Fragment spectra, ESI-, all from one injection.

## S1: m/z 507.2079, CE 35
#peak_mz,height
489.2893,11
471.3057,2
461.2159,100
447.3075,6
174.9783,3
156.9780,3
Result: Tentative composition C35H27N2O2-. This scan alone may not settle the call. It comes off at 2274 s.

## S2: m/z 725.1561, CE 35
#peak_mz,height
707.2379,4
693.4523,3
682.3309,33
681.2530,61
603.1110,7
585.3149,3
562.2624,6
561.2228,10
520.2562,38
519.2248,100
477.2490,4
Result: Tentative composition C29H32F3O18-. Another ion of the same compound would help confirm this. Much of the strong signal is not assigned to this ion. It comes off at 2276 s.

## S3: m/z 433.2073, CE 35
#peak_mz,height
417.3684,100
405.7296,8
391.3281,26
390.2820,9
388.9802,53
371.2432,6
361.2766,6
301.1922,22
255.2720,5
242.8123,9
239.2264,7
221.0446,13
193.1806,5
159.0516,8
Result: Tentative composition C20H33O10-. This scan alone may not settle the call. Much of the strong signal is not assigned to this ion. It comes off at 2277 s.

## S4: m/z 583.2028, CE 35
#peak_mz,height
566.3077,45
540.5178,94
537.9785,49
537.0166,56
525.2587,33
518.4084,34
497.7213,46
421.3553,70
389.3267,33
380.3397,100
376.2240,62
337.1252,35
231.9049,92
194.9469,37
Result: Tentative composition C27H35O14-. Much of the strong signal is not assigned to this ion. It comes off at 2277 s.

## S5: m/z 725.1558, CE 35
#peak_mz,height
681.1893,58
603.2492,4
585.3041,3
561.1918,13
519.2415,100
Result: Tentative composition C29H32F3O18-. Another ion of the same compound would help confirm this. Much of the strong signal is not assigned to this ion. It comes off at 2278 s.

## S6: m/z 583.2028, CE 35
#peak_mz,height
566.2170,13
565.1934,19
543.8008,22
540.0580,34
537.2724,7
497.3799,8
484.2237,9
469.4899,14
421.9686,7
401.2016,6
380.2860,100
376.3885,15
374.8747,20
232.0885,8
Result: Tentative composition C27H35O14-. Much of the strong signal is not assigned to this ion. It comes off at 2278 s.

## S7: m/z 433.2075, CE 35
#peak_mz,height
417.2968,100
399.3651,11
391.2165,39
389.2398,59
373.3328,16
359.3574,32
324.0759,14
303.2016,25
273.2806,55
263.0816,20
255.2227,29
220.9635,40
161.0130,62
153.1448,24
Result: Tentative composition C20H33O10-. This scan alone may not settle the call. Much of the strong signal is not assigned to this ion. It comes off at 2279 s.

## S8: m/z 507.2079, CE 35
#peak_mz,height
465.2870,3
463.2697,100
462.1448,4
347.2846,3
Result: Tentative composition C35H27N2O2-. This scan alone may not settle the call. Much of the strong signal is not assigned to this ion. It comes off at 2280 s.

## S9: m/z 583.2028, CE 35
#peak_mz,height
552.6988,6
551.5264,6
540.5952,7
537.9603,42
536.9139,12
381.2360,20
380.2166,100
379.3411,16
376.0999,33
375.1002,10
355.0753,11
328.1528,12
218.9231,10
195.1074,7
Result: Tentative composition C27H35O14-. This scan alone may not settle the call. Much of the strong signal is not assigned to this ion. It comes off at 2281 s.

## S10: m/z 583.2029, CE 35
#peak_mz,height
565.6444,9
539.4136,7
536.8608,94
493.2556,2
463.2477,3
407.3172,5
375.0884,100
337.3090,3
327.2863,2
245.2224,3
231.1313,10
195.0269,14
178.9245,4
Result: Tentative composition C27H35O14-. This scan alone may not settle the call. Much of the strong signal is not assigned to this ion. It comes off at 2285 s.

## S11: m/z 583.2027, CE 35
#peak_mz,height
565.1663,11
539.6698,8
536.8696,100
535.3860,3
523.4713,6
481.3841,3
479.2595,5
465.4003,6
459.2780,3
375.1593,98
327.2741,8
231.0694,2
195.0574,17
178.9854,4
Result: Tentative composition C27H35O14-. This scan alone may not settle the call. Much of the strong signal is not assigned to this ion. It comes off at 2287 s.

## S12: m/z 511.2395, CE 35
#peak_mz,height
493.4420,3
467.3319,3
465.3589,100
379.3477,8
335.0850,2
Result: Tentative composition C22H39O13-. Much of the strong signal is not assigned to this ion. It comes off at 2293 s.

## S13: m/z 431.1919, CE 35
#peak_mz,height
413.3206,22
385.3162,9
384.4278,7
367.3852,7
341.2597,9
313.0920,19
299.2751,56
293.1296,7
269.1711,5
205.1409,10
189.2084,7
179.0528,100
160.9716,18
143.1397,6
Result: Tentative composition C20H31O10-. Much of the strong signal is not assigned to this ion. It comes off at 2296 s.

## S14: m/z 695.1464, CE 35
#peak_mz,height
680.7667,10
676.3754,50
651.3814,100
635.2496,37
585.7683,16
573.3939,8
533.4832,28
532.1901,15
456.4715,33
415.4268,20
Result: Tentative composition C30H31O19-. This scan alone may not settle the call. Much of the strong signal is not assigned to this ion. It comes off at 2298 s.

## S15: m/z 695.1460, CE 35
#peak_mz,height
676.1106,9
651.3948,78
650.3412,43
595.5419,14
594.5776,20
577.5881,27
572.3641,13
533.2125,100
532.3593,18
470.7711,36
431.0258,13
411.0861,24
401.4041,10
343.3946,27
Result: Tentative composition C30H31O19-. This scan alone may not settle the call. Much of the strong signal is not assigned to this ion. It comes off at 2300 s.

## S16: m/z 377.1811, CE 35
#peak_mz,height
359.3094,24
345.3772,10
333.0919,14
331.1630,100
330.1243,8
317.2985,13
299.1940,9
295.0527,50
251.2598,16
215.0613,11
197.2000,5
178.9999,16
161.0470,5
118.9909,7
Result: Tentative composition C17H29O9-. This scan alone may not settle the call. Much of the strong signal is not assigned to this ion. It comes off at 2306 s.

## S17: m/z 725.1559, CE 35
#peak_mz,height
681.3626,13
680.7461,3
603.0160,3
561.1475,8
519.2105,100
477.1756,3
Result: Candidate ion formulas, none certain: C24H38O23P-, score 0.36; C25H34N4O19P-, score 0.15. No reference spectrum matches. It comes off at 2307 s.

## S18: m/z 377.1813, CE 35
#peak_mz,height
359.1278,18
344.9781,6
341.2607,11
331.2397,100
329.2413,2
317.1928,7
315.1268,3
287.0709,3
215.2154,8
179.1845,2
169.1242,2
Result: Tentative composition C17H29O9-. This scan alone may not settle the call. Much of the strong signal is not assigned to this ion. It comes off at 2308 s.

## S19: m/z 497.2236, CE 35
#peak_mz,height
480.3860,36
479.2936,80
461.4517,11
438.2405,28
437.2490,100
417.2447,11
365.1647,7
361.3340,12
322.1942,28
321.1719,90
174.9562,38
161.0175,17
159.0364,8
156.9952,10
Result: Tentative composition C21H37O13-. This scan alone may not settle the call. Much of the strong signal is not assigned to this ion. It comes off at 2311 s.

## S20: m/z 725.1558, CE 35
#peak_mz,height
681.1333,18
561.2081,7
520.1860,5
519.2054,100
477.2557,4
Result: Tentative composition C31H33O20-. This scan alone may not settle the call. It comes off at 2313 s.

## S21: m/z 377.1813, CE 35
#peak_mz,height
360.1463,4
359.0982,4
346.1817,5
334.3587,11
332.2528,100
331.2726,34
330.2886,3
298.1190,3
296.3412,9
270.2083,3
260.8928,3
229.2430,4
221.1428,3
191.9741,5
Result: Tentative composition C17H29O9-. This scan alone may not settle the call. Much of the strong signal is not assigned to this ion. It comes off at 2313 s.

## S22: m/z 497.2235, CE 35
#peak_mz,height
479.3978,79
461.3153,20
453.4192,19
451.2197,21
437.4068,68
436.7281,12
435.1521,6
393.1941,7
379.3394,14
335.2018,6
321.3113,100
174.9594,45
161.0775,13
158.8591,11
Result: Tentative composition C21H37O13-. Much of the strong signal is not assigned to this ion. It comes off at 2314 s.

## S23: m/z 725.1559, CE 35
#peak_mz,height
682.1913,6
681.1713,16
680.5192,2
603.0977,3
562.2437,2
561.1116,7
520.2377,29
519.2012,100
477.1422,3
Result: Tentative composition C31H33O20-. This scan alone may not settle the call. (p = 0.80). It comes off at 2314 s.
Peak assignments: m/z 561.1116 C22H25O17-

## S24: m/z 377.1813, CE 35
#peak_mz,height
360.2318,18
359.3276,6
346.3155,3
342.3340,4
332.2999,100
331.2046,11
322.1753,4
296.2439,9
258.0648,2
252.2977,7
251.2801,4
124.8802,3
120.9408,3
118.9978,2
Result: Tentative composition C17H29O9-. This scan alone may not settle the call. Much of the strong signal is not assigned to this ion. It comes off at 2315 s.

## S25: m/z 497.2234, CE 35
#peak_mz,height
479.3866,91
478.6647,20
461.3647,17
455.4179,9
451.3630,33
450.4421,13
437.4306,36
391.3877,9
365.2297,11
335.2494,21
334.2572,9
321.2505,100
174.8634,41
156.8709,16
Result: Tentative composition C21H37O13-. This scan alone may not settle the call. Much of the strong signal is not assigned to this ion. It comes off at 2316 s.

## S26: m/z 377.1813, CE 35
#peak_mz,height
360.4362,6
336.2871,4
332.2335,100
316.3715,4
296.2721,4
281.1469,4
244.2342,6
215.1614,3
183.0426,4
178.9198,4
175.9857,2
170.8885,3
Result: Tentative composition C17H29O9-. This scan alone may not settle the call. Much of the strong signal is not assigned to this ion. It comes off at 2317 s.

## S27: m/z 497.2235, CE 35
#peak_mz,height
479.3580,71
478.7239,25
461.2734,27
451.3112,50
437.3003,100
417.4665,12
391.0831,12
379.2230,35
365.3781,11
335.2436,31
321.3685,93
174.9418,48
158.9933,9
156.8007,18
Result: Tentative composition C21H37O13-. This scan alone may not settle the call. Much of the strong signal is not assigned to this ion. It comes off at 2318 s.

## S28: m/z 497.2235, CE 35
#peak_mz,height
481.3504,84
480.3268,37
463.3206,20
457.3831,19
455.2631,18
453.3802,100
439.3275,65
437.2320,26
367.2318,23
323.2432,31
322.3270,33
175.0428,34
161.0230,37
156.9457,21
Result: Tentative composition C21H37O13-. This scan alone may not settle the call. Much of the strong signal is not assigned to this ion. It comes off at 2319 s.

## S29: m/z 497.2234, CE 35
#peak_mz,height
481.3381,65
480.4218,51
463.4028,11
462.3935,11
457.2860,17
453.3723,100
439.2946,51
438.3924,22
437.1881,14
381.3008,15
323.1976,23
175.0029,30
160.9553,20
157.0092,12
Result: Tentative composition C21H37O13-. This scan alone may not settle the call. Much of the strong signal is not assigned to this ion. It comes off at 2320 s.

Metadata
Listed for the study as a whole: Petroselinum crispum, blank sample
Acquired on: LTQ-FT (Thermo Fisher Scientific)
Sample: tissue: shoot; treatment: cultivation shelf grown, 34S labeled; organism: Petroselinum crispum; cultivar: Paramount
Study: LC-MS analysis of parsley
Repository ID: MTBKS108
